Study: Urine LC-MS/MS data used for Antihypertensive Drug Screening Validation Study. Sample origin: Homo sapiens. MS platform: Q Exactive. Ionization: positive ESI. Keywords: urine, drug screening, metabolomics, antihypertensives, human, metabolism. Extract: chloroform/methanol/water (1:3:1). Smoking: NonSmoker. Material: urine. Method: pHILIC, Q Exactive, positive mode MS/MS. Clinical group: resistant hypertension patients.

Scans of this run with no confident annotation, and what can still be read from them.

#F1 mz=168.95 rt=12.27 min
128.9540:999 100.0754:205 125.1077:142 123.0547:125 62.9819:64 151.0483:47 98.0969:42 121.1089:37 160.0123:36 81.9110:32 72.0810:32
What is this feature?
Formula: undetermined. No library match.

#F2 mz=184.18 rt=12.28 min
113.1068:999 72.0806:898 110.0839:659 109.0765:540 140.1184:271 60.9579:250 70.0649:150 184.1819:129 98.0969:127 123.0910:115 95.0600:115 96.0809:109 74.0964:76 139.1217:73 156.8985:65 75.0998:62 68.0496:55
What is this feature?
By mass alone: 140.1184 C7H14N3+, 113.1068 C6H13N2+, 98.0969 C6H12N+, 96.0809 C6H10N+, 74.0964 C4H12N+, 72.0806 C4H10N+, 70.0649 C4H8N+, 68.0496 C4H6N+. Formula: undetermined. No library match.

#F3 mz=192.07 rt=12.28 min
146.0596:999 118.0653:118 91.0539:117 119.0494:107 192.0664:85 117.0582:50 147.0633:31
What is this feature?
By mass alone: 118.0653 C8H8N+. Formula: undetermined. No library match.

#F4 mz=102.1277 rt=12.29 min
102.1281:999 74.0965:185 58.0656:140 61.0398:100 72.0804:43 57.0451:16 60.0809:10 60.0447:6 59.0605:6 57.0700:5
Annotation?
By mass alone: 74.0965 C4H12N+, 72.0804 C4H10N+, 60.0809 C3H10N+, 58.0656 C3H8N+. Formula: undetermined. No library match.

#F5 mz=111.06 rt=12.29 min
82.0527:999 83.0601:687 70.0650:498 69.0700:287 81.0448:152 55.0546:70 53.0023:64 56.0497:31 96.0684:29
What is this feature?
Formula: undetermined. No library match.

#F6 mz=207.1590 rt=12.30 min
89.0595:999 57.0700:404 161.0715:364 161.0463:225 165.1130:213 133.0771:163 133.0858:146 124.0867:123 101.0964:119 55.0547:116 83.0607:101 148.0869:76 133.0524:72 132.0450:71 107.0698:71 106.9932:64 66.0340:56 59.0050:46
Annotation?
By mass alone: 148.0869 C8H10N3+, 133.0858 C6H13O3+, 124.0867 C6H10N3+, 107.0698 C4H11O3+, 101.0964 C6H13O+, 89.0595 C4H9O2+, 83.0607 C4H7N2+, 66.0340 C4H4N+, 57.0700 C4H9+. Often a marker: 89.0595 (polyethylene glycol unit); isomers are possible. Formula: undetermined. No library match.

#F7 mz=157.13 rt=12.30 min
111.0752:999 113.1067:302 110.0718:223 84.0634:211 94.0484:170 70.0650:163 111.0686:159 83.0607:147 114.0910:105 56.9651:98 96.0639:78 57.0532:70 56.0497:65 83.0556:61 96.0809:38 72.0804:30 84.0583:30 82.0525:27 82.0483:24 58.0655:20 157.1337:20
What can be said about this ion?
Formula: undetermined. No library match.

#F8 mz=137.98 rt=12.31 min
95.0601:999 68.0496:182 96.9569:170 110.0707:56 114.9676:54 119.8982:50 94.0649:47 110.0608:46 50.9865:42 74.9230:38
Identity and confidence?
Formula: undetermined. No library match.
